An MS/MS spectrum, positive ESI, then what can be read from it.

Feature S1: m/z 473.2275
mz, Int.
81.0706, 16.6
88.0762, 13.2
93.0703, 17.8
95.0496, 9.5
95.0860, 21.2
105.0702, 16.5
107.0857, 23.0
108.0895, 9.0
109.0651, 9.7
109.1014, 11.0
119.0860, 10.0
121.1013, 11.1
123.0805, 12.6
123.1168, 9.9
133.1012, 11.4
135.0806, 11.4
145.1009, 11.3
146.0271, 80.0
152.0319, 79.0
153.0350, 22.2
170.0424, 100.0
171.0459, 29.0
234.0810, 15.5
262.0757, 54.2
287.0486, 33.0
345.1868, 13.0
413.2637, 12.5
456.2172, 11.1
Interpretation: By mass alone: 135.0806 C9H11O+, 133.1012 C10H13+, 123.1168 C9H15+, 123.0805 C8H11O+, 121.1013 C9H13+, 119.0860 C9H11+, 109.1014 C8H13+, 109.0651 C7H9O+, 107.0857 C8H11+, 105.0702 C8H9+, 95.0860 C7H11+, 95.0496 C6H7O+, 93.0703 C7H9+, 88.0762 C4H10NO+. RT = 10.7 min

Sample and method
Organism or sample type: Streptomyces scabies
Acquired on: Q Exactive
Genotype: wild type
Extract: methanol
Medium: YMS
Data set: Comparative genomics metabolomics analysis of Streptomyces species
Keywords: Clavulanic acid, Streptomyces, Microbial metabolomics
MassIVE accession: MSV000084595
